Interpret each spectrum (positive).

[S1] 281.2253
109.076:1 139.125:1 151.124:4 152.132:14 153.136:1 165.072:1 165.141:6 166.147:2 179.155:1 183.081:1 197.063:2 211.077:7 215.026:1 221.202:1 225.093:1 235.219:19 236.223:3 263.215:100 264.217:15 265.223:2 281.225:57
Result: C16H29N2O2+; most likely C16H28N2O2 as [M+H]+. No structure assigned. This scan alone may not settle the call. Estimated probability 0.88. It comes off at 4.1 min.

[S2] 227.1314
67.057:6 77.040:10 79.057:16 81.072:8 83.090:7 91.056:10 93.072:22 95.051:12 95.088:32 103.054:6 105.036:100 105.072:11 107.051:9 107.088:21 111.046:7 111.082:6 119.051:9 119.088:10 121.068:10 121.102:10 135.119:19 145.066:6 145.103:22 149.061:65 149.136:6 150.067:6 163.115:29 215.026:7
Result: Fragments: 149.061 C9H9O2+, 145.103 C11H13+, 93.072 C7H9+. C12H19O4+; most likely C12H18O4 as [M+H]+. No structure assigned. Much of the strong signal is not assigned to this ion. It comes off at 4.2 min.

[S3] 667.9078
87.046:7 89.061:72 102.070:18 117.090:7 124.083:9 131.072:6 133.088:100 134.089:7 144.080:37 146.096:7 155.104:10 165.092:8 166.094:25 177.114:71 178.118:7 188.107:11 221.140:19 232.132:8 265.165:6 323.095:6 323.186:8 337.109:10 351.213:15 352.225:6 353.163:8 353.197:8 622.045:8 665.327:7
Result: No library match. No confident formula. Small ions: 89.061 C4H9O2+, 87.046 C4H7O2+. Commonly read as 89.061 (polyethylene glycol unit), though other structures fit. It comes off at 4.2 min.

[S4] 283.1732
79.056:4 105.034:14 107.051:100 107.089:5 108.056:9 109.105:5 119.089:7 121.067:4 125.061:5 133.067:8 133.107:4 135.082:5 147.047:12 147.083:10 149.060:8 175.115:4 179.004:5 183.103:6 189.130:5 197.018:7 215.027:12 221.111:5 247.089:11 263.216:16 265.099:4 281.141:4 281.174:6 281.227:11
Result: Ion formula probably C19H23O2+. This scan alone may not settle the call. Estimated probability 0.83. It comes off at 4.2 min.

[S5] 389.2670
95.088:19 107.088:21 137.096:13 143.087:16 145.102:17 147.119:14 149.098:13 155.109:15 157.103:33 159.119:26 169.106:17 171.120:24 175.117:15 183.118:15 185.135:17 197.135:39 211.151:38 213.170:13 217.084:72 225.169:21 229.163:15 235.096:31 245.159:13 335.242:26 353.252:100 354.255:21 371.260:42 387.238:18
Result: Peaks explained: 371.260 C24H35O3+, 353.252 C24H33O2+. Ion formula probably C24H37O4+. Class: Steroids and steroid derivatives. Estimated probability 0.87. It comes off at 4.2 min.

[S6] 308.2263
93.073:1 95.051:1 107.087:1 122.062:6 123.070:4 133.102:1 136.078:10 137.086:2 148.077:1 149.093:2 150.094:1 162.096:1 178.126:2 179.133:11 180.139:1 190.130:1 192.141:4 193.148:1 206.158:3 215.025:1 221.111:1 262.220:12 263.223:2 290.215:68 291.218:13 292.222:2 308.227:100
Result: C18H30NO3+; most likely C18H29NO3 as [M+H]+. No structure assigned. This scan alone may not settle the call. Estimated probability 0.83. It comes off at 4.2 min.

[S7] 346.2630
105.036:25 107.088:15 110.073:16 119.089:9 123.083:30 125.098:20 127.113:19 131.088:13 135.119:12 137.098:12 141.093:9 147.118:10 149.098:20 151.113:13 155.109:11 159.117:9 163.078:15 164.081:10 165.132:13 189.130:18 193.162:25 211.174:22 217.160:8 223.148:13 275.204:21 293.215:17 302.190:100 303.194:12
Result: Ion formula probably C18H36NO5+. This scan alone may not settle the call. Much of the strong signal is not assigned to this ion. It comes off at 4.3 min.

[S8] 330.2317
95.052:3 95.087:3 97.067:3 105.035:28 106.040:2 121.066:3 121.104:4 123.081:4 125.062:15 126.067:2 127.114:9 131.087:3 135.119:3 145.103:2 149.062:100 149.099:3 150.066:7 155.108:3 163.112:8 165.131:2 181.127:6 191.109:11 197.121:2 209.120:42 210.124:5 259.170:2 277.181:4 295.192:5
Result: C17H32NO5+; most likely C17H28O5 as [M+NH4]+. No structure assigned. This scan alone may not settle the call. Estimated probability 0.74. It comes off at 4.3 min.

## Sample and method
Organism: Homo sapiens
Mass spectrometer: maXis
Preparation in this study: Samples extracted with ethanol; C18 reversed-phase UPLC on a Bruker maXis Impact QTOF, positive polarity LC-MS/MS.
Material: feces
Clinical group: healthy late preterm infant
Method: C18 RP-UPLC maXis Impact positive mode
Accession: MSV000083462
